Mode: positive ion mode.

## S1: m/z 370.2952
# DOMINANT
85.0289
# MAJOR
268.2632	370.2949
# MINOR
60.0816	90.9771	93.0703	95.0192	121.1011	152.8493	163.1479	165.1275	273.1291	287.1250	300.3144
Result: Ion C21H40NO4+, likely [M]+ of C21H40NO4; structure open. Confidence 0.76. It comes off at 4.7 min.
Peak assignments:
- 60.0816 C3H10N+
- 85.0289 C4H5O2+
- 93.0703 C7H9+
- 121.1011 C9H13+
- 163.1479 C12H19+
- 165.1275 C11H17O+
- 268.2632 C17H34NO+
- 370.2949 C21H40NO4+ (precursor)

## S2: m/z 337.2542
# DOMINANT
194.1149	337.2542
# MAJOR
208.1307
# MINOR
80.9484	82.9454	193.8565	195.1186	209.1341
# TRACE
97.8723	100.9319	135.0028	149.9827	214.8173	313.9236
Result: Ion formula C18H35NNaO3+; adduct and structure open. What was isolated is the M+1 isotope of that ion. Confidence 0.92. It comes off at 4.7 min.

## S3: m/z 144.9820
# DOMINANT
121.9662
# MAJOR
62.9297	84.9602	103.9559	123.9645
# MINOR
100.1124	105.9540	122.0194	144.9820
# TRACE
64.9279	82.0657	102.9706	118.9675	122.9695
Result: Likely inorganic or metal-containing ion. Confidence 0.80. It comes off at 4.6 min.

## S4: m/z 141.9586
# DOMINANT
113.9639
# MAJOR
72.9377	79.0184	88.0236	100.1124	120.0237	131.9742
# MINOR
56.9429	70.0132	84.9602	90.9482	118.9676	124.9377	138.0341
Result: Reads as iron adduct ion (FeC3H4NO2+). Confidence 0.97. It comes off at 4.8 min.

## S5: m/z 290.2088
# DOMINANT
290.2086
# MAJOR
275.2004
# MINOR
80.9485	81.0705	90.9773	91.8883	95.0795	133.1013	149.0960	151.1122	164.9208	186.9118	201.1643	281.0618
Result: Ion formula probably C16H29NNaO2+. A better scan would help confirm this. It comes off at 4.7 min.

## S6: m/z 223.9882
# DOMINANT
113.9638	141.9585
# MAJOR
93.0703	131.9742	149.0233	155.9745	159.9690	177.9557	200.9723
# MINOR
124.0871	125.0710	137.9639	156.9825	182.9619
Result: Likely inorganic or metal-containing ion. Confidence 0.80. It comes off at 4.6 min.

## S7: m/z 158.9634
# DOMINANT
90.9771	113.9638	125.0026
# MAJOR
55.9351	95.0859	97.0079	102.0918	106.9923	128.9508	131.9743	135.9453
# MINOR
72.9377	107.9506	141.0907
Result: Likely inorganic or metal-containing ion. A better scan would help confirm this. Confidence 0.66. It comes off at 4.8 min.

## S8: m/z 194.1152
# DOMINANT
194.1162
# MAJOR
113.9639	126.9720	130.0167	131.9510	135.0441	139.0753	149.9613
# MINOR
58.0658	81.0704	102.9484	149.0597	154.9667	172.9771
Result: Likely inorganic or metal-containing ion. A better scan would help confirm this. Confidence 0.78. It comes off at 4.8 min.

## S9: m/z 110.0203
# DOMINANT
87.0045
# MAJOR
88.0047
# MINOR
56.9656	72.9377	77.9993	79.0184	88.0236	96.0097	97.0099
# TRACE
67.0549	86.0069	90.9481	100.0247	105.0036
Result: Reads as magnesium adduct ion (MgC2H4N3O+). Confidence 0.91. It comes off at 4.7 min.

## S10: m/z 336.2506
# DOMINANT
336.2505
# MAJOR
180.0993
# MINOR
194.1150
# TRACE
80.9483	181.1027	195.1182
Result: Ion formula probably C18H35NNaO3+. A better scan would help confirm this. Confidence 0.73. It comes off at 4.7 min.
Ranked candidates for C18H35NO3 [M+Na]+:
- N-palmitoylglycine, CCCCCCCCCCCCCCCC(=O)NCC(=O)O 0.33
- 9-(nonanoylamino)nonanoic Acid, CCCCCCCCC(=O)NCCCCCCCCC(=O)O 0.04
- something else 0.63
Peak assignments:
- 180.0993 C8H15NNaO2+
- 194.1150 C9H17NNaO2+
- 336.2505 C18H35NNaO3+ (precursor)

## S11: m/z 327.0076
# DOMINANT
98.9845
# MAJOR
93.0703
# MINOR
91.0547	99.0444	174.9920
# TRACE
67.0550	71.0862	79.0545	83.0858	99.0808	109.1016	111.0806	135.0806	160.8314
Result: Ion formula probably C9H19Cl3O4P+. It comes off at 4.6 min.

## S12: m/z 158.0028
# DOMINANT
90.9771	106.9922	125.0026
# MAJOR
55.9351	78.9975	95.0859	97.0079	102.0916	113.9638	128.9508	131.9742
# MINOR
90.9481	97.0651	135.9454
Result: No annotation. It comes off at 4.6 min.

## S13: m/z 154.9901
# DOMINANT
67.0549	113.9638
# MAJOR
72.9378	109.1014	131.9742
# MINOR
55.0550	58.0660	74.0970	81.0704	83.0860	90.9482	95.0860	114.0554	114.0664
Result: Reads as iron adduct ion (FeC4H7N2O+). Confidence 0.94. It comes off at 4.6 min.

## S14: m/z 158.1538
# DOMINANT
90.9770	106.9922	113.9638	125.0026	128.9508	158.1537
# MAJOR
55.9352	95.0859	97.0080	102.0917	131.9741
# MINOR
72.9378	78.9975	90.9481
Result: Ion formula probably C9H20NO+. Much of the strong signal is not assigned to this ion. It comes off at 4.8 min.

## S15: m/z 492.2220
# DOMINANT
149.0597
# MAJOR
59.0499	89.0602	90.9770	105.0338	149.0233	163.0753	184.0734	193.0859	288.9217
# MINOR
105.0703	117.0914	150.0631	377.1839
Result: Small ions: 149.0233 C8H5O3+, 117.0914 C6H13O2+, 105.0703 C8H9+, 89.0602 C4H9O2+. Commonly read as 149.0233 (phthalate), 89.0602 (polyethylene glycol unit), though other structures fit. It comes off at 4.7 min.

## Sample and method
Source given for the study: Homo sapiens
Acquired on: Q Exactive
Study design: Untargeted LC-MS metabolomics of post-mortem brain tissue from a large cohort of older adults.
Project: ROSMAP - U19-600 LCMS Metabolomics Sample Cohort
Tags: brain
